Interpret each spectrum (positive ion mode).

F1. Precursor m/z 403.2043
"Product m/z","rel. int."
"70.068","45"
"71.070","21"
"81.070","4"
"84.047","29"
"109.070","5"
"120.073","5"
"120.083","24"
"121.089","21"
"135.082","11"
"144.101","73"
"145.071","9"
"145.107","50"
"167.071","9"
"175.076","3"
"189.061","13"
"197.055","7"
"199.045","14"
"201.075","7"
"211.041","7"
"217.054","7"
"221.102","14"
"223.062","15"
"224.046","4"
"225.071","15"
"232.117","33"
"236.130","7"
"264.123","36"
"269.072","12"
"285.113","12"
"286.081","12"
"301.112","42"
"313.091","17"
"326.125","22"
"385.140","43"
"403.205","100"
By mass alone: 135.082 C9H11O+, 81.070 C6H9+. Formula: undetermined. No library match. Retention time: 17.0 min.

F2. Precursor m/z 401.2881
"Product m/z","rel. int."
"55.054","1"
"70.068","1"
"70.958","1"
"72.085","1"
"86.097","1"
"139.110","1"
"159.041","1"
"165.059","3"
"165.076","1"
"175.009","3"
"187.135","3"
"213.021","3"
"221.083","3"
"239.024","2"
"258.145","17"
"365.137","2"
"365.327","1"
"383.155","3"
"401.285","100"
Best ion formula, uncertain: C18H37N6O4+. The call may need more than this one scan. (p = 0.56). Retention time: 17.0 min.
Peak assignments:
  401.285 C18H37N6O4+ (precursor)
  258.145 C11H20N3O4+ (C7H17N3 lost)
  187.135 C13H17N+•
  165.059 C12H7N+•
  86.097 C5H12N+
  55.054 C4H7+

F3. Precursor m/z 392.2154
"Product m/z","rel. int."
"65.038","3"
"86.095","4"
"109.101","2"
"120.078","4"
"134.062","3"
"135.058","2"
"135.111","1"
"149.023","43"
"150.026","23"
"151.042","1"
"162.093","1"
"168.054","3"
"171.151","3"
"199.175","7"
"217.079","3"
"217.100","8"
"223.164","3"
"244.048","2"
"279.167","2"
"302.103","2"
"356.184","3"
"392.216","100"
Best ion formula, uncertain: C18H31N3NaO5+. This ion alone may not settle the call. (p = 0.77). Retention time: 16.9 min.
Peak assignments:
  392.216 C18H31N3NaO5+ (precursor)
  279.167 C13H24N2NaO3+ (C5H7NO2 lost)
  217.079 C6H14N2NaO5+ (C12H17N lost)
  109.101 C8H13+
  65.038 C5H5+

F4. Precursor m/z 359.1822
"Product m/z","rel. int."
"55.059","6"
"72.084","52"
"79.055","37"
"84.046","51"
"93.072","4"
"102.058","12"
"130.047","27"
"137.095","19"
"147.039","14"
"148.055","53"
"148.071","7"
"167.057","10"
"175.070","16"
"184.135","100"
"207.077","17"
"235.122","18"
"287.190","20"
Ion formula C16H27N2O7+; adduct and structure open. A better scan would help confirm this. Retention time: 16.9 min.

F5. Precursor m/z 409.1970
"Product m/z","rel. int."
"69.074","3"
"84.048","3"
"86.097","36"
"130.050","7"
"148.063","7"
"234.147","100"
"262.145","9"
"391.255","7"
By mass alone: 130.050 C5H8NO3+, 86.097 C5H12N+. Commonly read as 86.097 (leucine or isoleucine immonium), though other structures fit. Formula: undetermined. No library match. Retention time: 17.0 min.

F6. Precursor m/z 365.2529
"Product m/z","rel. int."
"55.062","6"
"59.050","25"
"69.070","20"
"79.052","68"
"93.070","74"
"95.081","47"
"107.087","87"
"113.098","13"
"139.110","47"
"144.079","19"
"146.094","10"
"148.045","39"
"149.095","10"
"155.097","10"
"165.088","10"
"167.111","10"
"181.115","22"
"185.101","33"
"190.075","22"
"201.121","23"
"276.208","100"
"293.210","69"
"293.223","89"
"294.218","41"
By mass alone: 93.070 C7H9+, 69.070 C5H9+. Formula: undetermined. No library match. Retention time: 17.0 min.

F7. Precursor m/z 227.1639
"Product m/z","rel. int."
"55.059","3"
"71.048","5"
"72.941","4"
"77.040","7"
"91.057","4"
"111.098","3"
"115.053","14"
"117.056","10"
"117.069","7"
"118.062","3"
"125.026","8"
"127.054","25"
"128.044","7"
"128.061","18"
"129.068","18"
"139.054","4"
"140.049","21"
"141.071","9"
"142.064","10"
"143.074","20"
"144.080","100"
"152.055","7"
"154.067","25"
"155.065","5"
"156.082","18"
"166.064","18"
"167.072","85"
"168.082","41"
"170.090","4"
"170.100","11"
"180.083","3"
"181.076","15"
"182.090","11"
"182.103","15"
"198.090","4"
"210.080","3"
Formula: undetermined. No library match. Retention time: 17.0 min.

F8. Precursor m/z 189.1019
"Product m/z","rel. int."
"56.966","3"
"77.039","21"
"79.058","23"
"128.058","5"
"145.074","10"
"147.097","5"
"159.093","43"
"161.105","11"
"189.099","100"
Neutral losses: CH2O to 159.093. By mass alone: 77.039 C6H5+. Formula: undetermined. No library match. Retention time: 17.0 min.

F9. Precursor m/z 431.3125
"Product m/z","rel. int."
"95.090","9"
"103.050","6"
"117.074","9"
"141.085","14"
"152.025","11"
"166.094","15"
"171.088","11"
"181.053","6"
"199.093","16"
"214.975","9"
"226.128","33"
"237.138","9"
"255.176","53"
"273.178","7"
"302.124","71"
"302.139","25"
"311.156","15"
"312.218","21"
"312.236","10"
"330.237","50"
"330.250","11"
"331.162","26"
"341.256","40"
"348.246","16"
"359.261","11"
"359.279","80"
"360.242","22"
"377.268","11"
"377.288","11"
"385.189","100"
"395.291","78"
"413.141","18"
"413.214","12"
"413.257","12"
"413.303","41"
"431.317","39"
Best ion formula, uncertain: C27H43O4+. The call may need more than this one scan. Retention time: 17.0 min.

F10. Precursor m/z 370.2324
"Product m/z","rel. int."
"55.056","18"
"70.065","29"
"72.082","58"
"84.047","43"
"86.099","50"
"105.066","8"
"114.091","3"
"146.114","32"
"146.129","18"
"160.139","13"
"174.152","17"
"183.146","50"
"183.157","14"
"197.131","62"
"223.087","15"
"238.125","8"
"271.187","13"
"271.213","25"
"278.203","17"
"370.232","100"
By mass alone: 146.129 C6H16N3O+, 72.082 C4H10N+, 70.065 C4H8N+. Commonly read as 70.065 (proline immonium), though other structures fit. Formula: undetermined. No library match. Retention time: 17.0 min.

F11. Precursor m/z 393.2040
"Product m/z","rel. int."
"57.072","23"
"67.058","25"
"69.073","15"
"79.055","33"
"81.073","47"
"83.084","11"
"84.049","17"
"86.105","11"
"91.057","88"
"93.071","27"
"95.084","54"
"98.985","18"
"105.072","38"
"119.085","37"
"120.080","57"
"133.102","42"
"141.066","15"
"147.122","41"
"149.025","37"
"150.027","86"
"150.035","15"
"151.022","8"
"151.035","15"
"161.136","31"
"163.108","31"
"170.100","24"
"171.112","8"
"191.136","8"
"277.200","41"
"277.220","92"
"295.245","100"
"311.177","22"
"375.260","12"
By mass alone: 163.108 C6H15N2O3+, 133.102 C10H13+, 93.071 C7H9+, 79.055 C6H7+. Formula: undetermined. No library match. Retention time: 17.0 min.

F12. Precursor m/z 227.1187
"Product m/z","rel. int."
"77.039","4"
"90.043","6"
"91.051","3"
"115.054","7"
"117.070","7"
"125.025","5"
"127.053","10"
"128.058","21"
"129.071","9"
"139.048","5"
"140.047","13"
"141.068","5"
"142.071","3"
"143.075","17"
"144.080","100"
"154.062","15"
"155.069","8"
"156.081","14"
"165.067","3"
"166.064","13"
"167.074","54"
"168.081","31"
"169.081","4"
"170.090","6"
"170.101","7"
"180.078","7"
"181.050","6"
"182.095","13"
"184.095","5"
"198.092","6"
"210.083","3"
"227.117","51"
By mass alone: 156.081 C11H10N+, 129.071 C10H9+, 117.070 C9H9+. Formula: undetermined. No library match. Retention time: 17.0 min.

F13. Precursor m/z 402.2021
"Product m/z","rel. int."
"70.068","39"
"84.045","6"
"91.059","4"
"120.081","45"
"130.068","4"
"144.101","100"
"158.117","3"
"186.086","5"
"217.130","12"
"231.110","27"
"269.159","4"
Best ion formula, uncertain: C21H28N3O5+. (p = 0.69). Retention time: 17.0 min.
Peak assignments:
  144.101 C7H14NO2+
  120.081 C8H10N+
  84.045 C4H6NO+

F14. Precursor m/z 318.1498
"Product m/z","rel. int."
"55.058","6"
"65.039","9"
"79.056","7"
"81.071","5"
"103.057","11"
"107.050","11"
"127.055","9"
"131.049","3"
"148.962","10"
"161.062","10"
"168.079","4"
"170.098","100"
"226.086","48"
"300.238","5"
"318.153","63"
Formula candidates: C18H21FNO3+ (76% of fragment height); C18H24NO2S+ (70% of fragment height). If right, neutral C18H20FNO3, [M+H]+. Under C18H21FNO3+: fragments: 161.062 C7H10FO3+, 81.071 C6H9+, 79.056 C3H8FO+. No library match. Retention time: 17.0 min.

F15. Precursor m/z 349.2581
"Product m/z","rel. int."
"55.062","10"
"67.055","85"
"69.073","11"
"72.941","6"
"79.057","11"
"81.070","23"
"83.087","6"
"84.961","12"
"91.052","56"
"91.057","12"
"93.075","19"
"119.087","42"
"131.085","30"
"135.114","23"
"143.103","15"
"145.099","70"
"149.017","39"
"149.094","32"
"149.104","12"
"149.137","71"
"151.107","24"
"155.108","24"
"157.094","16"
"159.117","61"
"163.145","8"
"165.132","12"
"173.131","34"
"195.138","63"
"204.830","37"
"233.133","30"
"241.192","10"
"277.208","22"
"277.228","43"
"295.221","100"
By mass alone: 159.117 C12H15+, 83.087 C6H11+, 81.070 C6H9+, 67.055 C5H7+. Formula: undetermined. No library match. Retention time: 17.0 min.

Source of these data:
Source given for the study: vinegar
MS platform: Agilent 5977B,  TripleTOF5600
Material: commercial vinegar
Project: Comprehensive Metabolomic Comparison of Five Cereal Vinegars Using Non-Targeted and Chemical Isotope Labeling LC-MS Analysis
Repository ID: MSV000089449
